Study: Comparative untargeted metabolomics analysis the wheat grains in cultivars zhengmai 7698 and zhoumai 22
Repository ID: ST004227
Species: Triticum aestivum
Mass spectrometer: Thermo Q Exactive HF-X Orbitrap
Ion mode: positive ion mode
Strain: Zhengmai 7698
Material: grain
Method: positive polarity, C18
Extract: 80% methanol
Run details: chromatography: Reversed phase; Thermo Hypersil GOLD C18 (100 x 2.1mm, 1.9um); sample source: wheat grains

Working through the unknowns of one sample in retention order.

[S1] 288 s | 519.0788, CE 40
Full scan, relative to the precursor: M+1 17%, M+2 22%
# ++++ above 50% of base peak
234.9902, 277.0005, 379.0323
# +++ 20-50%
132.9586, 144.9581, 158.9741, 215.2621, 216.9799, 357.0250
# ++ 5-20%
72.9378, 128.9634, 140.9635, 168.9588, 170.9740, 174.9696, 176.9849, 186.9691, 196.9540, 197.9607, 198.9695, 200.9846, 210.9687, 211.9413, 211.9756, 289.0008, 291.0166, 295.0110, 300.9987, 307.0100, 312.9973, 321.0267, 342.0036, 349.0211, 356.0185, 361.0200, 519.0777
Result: Tentative formulas, best first: C18H26NaO12P2+ (90% of fragment height).

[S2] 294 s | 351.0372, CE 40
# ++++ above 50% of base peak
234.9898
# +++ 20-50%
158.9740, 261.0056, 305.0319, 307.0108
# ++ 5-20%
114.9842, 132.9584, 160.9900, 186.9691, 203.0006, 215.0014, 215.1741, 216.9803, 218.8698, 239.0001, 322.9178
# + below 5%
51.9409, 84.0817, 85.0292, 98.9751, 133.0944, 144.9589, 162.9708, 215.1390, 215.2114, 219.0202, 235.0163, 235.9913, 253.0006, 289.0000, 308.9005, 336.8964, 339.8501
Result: Losses from the precursor: CH2O2 to 305.0319. Tentative formulas, best first: C11H12N4NaO6S+ (80% of fragment height). The spectrum may be mixed.

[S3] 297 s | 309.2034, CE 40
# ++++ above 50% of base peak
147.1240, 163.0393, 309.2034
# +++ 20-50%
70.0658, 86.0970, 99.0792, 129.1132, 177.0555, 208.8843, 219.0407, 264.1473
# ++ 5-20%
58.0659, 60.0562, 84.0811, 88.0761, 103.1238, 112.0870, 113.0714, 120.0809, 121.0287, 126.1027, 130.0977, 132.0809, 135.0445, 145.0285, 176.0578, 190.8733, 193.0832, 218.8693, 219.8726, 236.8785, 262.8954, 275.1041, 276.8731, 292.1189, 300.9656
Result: Losses from the precursor: C2H7N to 264.1473. By mass alone: 147.1240 C5H15N4O+, 132.0809 C9H10N+, 130.0977 C5H12N3O+, 129.1132 C5H13N4+, 126.1027 C6H12N3+, 120.0809 C8H10N+, 112.0870 C5H10N3+, 103.1238 C5H15N2+, 88.0761 C4H10NO+, 86.0970 C5H12N+, 84.0811 C5H10N+, 70.0658 C4H8N+, 58.0659 C3H8N+. Often a marker: 120.0809 (phenylalanine immonium), 86.0970 (leucine or isoleucine immonium), 70.0658 (proline immonium); isomers are possible. The spectrum may be mixed.

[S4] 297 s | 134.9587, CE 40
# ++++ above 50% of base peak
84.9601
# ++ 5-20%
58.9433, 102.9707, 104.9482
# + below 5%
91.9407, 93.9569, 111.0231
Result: Reads as inorganic or metal-containing ion. (p = 0.80) The spectrum may be mixed.

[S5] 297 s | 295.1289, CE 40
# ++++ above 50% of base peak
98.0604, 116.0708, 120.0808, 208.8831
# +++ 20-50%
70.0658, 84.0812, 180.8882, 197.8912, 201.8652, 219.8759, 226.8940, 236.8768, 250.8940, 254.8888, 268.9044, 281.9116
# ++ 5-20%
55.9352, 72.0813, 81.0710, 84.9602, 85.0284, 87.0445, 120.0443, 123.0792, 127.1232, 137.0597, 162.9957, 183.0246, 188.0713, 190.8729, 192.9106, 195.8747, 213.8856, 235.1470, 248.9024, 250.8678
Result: By mass alone: 127.1232 C7H15N2+, 120.0808 C8H10N+, 116.0708 C5H10NO2+, 98.0604 C5H8NO+, 87.0445 C4H7O2+, 85.0284 C4H5O2+, 84.0812 C5H10N+, 72.0813 C4H10N+, 70.0658 C4H8N+. Often a marker: 120.0808 (phenylalanine immonium), 84.0812 (lysine or pipecolate immonium), 70.0658 (proline immonium); isomers are possible. Tentative formulas, best first: C14H19N2O5+ (39% of fragment height). The spectrum may be mixed.

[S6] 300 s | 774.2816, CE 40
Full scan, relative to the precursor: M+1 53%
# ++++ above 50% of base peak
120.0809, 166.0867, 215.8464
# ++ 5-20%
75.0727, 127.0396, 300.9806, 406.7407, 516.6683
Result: By mass alone: 127.0396 C6H7O3+, 120.0809 C8H10N+. Often a marker: 120.0809 (phenylalanine immonium); isomers are possible.

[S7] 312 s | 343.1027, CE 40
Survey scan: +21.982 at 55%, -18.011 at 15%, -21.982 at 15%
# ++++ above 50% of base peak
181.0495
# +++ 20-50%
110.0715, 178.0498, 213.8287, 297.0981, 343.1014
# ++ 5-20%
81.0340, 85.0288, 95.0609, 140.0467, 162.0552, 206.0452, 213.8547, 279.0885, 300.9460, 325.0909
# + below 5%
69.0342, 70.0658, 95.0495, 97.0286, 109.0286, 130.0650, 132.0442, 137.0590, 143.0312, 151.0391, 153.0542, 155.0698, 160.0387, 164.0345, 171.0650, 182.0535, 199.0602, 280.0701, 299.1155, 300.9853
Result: Ion formula probably C15H19O9+. The call may need more than this one scan.

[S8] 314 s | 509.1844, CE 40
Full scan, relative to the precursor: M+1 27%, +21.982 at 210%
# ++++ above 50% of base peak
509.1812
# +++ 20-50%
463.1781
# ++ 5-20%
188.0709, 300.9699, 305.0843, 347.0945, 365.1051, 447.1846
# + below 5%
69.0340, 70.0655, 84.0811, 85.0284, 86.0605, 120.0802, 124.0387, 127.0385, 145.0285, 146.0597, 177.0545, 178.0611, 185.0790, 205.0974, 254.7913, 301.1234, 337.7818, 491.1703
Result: Losses from the precursor: C12H20O10 to 185.0790. By mass alone: 85.0284 C4H5O2+, 84.0811 C5H10N+, 70.0655 C4H8N+, 69.0340 C4H5O+.

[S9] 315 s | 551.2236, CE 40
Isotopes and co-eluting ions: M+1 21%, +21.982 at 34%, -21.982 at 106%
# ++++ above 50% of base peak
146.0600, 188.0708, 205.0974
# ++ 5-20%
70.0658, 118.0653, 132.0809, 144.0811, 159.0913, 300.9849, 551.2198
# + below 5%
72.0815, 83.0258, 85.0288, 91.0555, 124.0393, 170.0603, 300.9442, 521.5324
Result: By mass alone: 144.0811 C10H10N+, 132.0809 C9H10N+, 118.0653 C8H8N+, 70.0658 C4H8N+.

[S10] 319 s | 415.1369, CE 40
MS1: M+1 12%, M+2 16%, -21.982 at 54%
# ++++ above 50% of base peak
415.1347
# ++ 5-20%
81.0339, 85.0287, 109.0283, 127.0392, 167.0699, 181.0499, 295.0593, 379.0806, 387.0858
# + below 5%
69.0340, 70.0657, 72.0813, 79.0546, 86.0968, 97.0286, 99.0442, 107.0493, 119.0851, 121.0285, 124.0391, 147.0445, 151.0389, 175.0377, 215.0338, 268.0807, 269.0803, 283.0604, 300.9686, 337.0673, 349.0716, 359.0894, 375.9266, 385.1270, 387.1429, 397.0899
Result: Losses from the precursor: CO to 387.1429, CH2O to 385.1270, C6H10O4 to 269.0803. By mass alone: 127.0392 C6H7O3+, 119.0851 C9H11+, 107.0493 C7H7O+, 99.0442 C5H7O2+, 97.0286 C5H5O2+, 86.0968 C5H12N+, 85.0287 C4H5O2+, 81.0339 C5H5O+, 79.0546 C6H7+, 72.0813 C4H10N+, 70.0657 C4H8N+, 69.0340 C4H5O+. Often a marker: 86.0968 (leucine or isoleucine immonium), 70.0657 (proline immonium); isomers are possible.

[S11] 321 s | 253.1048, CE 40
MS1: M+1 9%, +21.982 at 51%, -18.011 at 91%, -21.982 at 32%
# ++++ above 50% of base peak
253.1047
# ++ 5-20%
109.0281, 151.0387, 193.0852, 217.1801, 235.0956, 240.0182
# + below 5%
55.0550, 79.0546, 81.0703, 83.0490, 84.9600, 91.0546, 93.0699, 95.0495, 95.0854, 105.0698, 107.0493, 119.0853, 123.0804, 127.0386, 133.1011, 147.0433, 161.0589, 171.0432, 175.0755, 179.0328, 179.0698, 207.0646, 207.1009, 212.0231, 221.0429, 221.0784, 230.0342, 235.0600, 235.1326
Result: Ion formula probably C11H18NaO5+. The call may need more than this one scan. (p = 0.79).
Assigned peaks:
- 253.1047 C11H18NaO5+ (precursor)
- 235.0956 C11H16NaO4+ loss of H2O
- 221.0784 C10H14NaO4+ loss of CH4O
- 179.0698 C10H11O3+ loss of CH7NaO2
- 179.0328 C7H8NaO4+ loss of C4H10O
- 175.0755 C11H11O2+ loss of H7NaO3
- 151.0387 C8H7O3+ loss of C3H11NaO2
- 133.1011 C10H13+ loss of CH5NaO5
- 127.0386 C6H7O3+ loss of C5H11NaO2
- 123.0804 C8H11O+ loss of C3H7NaO4
- 119.0853 C9H11+ loss of C2H7NaO5
- 109.0281 C6H5O2+ loss of C5H13NaO3
- 107.0493 C7H7O+ loss of C4H11NaO4
- 105.0698 C8H9+ loss of C3H9NaO5
- 95.0854 C7H11+ loss of C4H7NaO5
- 95.0495 C6H7O+ loss of C5H11NaO4
- 93.0699 C7H9+ loss of C4H9NaO5
- 91.0546 C7H7+ loss of C4H11NaO5
- 83.0490 C5H7O+ loss of C6H11NaO4
- 81.0703 C6H9+ loss of C5H9NaO5
- 79.0546 C6H7+ loss of C5H11NaO5
- 55.0550 C4H7+ loss of C7H11NaO5

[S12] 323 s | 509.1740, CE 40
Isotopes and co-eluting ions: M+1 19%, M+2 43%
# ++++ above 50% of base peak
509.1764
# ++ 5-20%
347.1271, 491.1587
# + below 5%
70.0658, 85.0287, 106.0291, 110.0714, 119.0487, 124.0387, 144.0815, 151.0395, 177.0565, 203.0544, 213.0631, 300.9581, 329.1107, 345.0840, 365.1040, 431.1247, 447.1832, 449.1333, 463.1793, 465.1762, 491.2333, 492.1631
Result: Losses from the precursor: C6H12O6 to 329.1107. By mass alone: 144.0815 C10H10N+, 110.0714 C5H8N3+, 85.0287 C4H5O2+, 70.0658 C4H8N+. Often a marker: 70.0658 (proline immonium); isomers are possible.

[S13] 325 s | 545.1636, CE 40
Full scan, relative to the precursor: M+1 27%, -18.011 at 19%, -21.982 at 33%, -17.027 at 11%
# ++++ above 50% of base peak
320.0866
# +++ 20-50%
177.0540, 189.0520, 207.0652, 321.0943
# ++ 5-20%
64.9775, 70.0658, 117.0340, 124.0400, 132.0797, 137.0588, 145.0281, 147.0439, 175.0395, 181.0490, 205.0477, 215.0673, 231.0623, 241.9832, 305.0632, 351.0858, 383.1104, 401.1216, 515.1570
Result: Losses from the precursor: C6H10O5 to 383.1104. By mass alone: 124.0400 C6H6NO2+, 70.0658 C4H8N+.

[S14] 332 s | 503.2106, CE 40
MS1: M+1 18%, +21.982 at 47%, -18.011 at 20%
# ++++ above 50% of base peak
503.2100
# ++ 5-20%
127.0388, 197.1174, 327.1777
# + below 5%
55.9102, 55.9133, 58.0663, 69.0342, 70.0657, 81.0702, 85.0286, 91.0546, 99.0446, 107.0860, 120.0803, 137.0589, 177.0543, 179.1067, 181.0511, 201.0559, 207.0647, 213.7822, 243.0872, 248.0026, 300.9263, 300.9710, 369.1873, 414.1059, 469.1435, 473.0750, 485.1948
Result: Losses from the precursor: C6H8O6 to 327.1777, C12H20O10 to 179.1067. By mass alone: 107.0860 C8H11+, 99.0446 C5H7O2+, 91.0546 C7H7+, 85.0286 C4H5O2+, 81.0702 C6H9+, 70.0657 C4H8N+, 69.0342 C4H5O+.

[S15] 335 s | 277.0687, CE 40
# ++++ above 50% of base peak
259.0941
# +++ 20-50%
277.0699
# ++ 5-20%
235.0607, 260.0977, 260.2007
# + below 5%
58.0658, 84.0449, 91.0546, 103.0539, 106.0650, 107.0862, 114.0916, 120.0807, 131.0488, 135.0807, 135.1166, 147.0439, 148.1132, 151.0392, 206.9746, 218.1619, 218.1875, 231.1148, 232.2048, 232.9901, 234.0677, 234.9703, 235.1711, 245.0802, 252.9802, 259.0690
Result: Ion formula probably C12H14NaO6+. Another ion of the same compound would help confirm this. The spectrum may be mixed.

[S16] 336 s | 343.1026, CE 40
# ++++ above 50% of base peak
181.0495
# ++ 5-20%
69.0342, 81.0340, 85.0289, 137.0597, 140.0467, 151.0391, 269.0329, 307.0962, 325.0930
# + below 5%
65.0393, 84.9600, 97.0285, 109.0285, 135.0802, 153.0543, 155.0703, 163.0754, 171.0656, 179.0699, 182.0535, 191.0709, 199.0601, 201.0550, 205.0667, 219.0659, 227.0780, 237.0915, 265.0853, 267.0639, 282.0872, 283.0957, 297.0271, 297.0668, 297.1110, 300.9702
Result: [M+H-H2O]+ of C15H20O10; a weak lead is COc1cc(C(=O)OCC2OC(O)C(O)C(O)C2O)cc(OC)c1O or something close to it. (p = 0.54) The spectrum may be mixed.
Possible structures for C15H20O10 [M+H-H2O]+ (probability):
- COc1cc(C(=O)OCC2OC(O)C(O)C(O)C2O)cc(OC)c1O: 54%
- Benzoic acid + 1O, 2MeO, O-Hex, COc1cc(C(=O)OC2OC(CO)C(O)C(O)C2O)cc(OC)c1O: 5%
- something else: 41%
Assigned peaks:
- 325.0930 C15H17O8+ loss of H2O
- 199.0601 C9H11O5+ loss of C6H8O4
- 181.0495 C9H9O4+ loss of C6H10O5
- 155.0703 C8H11O3+ loss of C7H8O6
- 153.0543 C8H9O3+ loss of C7H10O6
- 151.0391 C8H7O3+ loss of C7H12O6
- 137.0597 C8H9O2+
- 85.0289 C4H5O2+
- 81.0340 C5H5O+
- 69.0342 C4H5O+
